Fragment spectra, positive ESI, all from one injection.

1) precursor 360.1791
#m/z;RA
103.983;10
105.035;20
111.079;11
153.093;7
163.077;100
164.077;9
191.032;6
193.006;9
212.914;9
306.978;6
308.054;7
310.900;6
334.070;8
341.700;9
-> Composition C20H26NO5+; not identified further. A better scan would help confirm this. Some main peaks are unassigned, so the spectrum may be mixed. tR 39 s.

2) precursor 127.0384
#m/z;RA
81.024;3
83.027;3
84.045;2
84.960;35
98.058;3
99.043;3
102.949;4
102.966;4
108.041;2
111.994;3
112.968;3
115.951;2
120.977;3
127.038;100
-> Best ion formula, uncertain: C6H7O3+. A better scan would help confirm this. tR 41 s.

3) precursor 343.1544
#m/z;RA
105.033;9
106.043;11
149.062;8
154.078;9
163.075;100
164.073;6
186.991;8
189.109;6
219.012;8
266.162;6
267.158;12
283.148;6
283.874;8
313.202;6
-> [M+H]+ of C20H22O5, probably Di(propylene glycol) dibenzoate, CC(COCC(C)OC(=O)c1ccccc1)OC(=O)c1ccccc1. Estimated probability 0.83. tR 43 s.
Possible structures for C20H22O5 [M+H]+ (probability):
- Di(propylene glycol) dibenzoate, CC(COCC(C)OC(=O)c1ccccc1)OC(=O)c1ccccc1 (0.83)
- other (0.17)

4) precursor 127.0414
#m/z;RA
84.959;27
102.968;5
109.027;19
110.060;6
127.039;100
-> Reads as inorganic or metal-containing ion. A better scan would help confirm this. Estimated probability 0.53. tR 58 s.

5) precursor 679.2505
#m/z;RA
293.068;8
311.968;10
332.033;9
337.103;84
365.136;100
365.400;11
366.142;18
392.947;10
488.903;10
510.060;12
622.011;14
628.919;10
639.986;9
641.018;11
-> No annotation. tR 72 s.

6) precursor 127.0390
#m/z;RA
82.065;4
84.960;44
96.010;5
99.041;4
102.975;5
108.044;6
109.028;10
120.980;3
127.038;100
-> Reads as inorganic or metal-containing ion. Estimated probability 0.80. tR 75 s.

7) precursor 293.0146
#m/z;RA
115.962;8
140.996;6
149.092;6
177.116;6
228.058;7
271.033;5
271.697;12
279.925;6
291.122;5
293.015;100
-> Best ion formula, uncertain: C9H10N4NaO2S2+. A better scan would help confirm this. tR 132 s.

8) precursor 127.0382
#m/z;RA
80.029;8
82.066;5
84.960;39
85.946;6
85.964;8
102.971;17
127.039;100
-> Reads as inorganic or metal-containing ion. Estimated probability 0.80. tR 139 s.

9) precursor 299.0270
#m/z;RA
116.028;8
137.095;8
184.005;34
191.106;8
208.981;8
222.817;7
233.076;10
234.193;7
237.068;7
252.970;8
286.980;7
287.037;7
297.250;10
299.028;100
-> Composition C10H11N4O3S2+; not identified further. A better scan would help confirm this. tR 148 s.

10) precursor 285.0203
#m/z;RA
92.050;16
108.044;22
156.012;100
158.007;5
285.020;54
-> [M+H]+ of C10H9ClN4O2S, probably Sulfachloropyridazine, Nc1ccc(S(=O)(=O)Nc2ccc(Cl)nn2)cc1. Estimated probability 0.88. tR 151 s.
Possible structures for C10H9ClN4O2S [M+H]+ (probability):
- Sulfachloropyridazine, Nc1ccc(S(=O)(=O)Nc2ccc(Cl)nn2)cc1 (0.88)
- Sulfaclozine, Nc1ccc(S(=O)(=O)Nc2cncc(Cl)n2)cc1 (0.04)
- other (0.08)

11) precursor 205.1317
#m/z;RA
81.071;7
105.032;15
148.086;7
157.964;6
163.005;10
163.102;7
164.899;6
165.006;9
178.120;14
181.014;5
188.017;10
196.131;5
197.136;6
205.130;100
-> Mass differences fit HCN to 178.120. Composition C10H18N2NaO+; not identified further. A better scan would help confirm this. tR 181 s.

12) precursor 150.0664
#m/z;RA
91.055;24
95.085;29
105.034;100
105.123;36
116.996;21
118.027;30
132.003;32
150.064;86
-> Likely formula C7H7N3O ([M+H]+, ion C7H8N3O+). tR 220 s.

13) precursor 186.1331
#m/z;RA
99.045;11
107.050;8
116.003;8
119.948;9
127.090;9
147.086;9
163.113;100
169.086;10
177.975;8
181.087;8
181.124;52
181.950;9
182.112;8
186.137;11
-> Unassigned. tR 226 s.

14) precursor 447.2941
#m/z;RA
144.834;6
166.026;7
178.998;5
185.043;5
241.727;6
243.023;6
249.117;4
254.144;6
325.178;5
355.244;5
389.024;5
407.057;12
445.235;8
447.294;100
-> Best ion formula, uncertain: C21H44NaO8+. This ion alone may not settle the call. tR 232 s.

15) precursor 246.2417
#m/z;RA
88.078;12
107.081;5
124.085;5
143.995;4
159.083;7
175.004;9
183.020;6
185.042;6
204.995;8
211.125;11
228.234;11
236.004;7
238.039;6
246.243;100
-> Best ion formula, uncertain: C14H32NO2+. A better scan would help confirm this. tR 234 s.

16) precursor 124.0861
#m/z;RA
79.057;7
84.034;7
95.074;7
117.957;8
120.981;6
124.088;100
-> Best ion formula, uncertain: C6H10N3+. A better scan would help confirm this. tR 241 s.

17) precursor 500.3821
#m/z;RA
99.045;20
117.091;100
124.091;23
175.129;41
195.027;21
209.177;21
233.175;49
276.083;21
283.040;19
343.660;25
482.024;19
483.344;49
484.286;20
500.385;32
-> Assigned ions: 233.175 C12H25O4+, 117.091 C6H13O2+, 99.045 C5H7O2+. Best ion formula, uncertain: C24H54NO9+. Some main peaks are unassigned, so the spectrum may be mixed. tR 254 s.

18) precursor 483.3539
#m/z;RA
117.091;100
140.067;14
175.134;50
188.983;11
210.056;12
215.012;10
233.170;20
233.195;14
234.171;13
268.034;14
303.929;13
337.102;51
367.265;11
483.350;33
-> Tentatively PPG (8), CC(O)COC(C)COC(C)COC(C)COC(C)COC(C)COC(C)COC(C)CO (C24H50O9, [M+H]+). tR 255 s.

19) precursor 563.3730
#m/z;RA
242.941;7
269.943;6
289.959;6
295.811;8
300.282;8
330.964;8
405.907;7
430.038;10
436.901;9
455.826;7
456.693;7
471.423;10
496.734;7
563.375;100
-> Best ion formula, uncertain: C27H56NaO10+. This ion alone may not settle the call. tR 271 s.

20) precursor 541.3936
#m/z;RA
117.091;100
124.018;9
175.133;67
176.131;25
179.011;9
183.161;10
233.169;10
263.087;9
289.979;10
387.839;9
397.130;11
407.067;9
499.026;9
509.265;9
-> [M+H]+ of C27H56O10, probably PPG (9), CC(O)COC(C)COC(C)COC(C)COC(C)COC(C)COC(C)COC(C)COC(C)CO. Estimated probability 0.85. tR 273 s.
Possible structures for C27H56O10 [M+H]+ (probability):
- PPG (9), CC(O)COC(C)COC(C)COC(C)COC(C)COC(C)COC(C)COC(C)COC(C)CO (0.85)
- other (0.15)

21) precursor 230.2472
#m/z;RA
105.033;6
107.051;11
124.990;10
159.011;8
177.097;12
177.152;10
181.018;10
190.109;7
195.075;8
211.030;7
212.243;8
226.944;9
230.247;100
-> Best ion formula, uncertain: C14H32NO+. A better scan would help confirm this. tR 277 s.

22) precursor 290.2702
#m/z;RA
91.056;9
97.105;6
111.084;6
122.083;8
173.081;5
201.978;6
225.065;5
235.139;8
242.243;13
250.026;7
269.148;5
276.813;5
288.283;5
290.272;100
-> Best ion formula, uncertain: C16H36NO3+. A better scan would help confirm this. tR 280 s.

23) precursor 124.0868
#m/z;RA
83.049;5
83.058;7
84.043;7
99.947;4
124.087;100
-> Best ion formula, uncertain: C6H10N3+. tR 283 s.

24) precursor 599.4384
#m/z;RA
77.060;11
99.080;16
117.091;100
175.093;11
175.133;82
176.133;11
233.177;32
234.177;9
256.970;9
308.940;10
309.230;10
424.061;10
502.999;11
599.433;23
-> Fragments: 175.133 C9H19O3+, 117.091 C6H13O2+, 99.080 C6H11O+, 77.060 C3H9O2+. Tentatively PPG (10), CC(O)COC(C)COC(C)COC(C)COC(C)COC(C)COC(C)COC(C)COC(C)COC(C)CO (C30H62O11, [M+H]+). Estimated probability 0.54. tR 292 s.
Possible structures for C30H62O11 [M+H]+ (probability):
- PPG (10), CC(O)COC(C)COC(C)COC(C)COC(C)COC(C)COC(C)COC(C)COC(C)COC(C)CO (0.54)
- CC(O)COC(C)COC(C)COC(C)COC(C)COCC(C)OCC(C)OCC(C)OCC(C)OCC(C)O (0.18)
- other (0.28)

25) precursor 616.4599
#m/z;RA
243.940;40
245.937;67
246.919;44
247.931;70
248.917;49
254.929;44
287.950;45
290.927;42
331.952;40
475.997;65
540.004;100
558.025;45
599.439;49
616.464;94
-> Best ion formula, uncertain: C30H66NO11+. A better scan would help confirm this. Some main peaks are unassigned, so the spectrum may be mixed. tR 292 s.

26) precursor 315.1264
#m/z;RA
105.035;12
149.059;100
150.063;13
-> [M+H]+ of C18H18O5, probably Diethylene glycol dibenzoate, O=C(OCCOCCOC(=O)c1ccccc1)c1ccccc1. Estimated probability 0.87. tR 298 s.
Possible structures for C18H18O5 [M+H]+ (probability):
- Diethylene glycol dibenzoate, O=C(OCCOCCOC(=O)c1ccccc1)c1ccccc1 (0.87)
- other (0.13)

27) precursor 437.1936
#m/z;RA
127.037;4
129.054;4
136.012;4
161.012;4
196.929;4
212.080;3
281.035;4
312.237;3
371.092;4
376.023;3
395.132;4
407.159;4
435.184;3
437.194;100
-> Best ion formula, uncertain: C24H30NaO6+. tR 303 s.

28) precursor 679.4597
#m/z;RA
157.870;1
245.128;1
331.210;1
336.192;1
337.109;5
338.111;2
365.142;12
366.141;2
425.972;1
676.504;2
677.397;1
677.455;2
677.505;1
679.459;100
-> [M+Na]+ of C33H68O12, probably PPG (11), CC(O)COC(C)COC(C)COC(C)COC(C)COC(C)COC(C)COC(C)COC(C)COC(C)COC(C)CO. This ion alone may not settle the call. Estimated probability 0.75. tR 308 s.

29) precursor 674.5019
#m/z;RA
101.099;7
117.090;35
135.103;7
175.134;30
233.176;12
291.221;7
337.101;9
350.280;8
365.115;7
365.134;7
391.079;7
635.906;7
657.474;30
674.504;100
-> Mass differences fit NH3 to 657.474. Best ion formula, uncertain: C33H72NO12+. A better scan would help confirm this. Estimated probability 0.72. tR 308 s.

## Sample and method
Acquired on: impact
This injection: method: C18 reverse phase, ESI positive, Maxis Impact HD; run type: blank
Dataset: Malawi Legume Study
Accession: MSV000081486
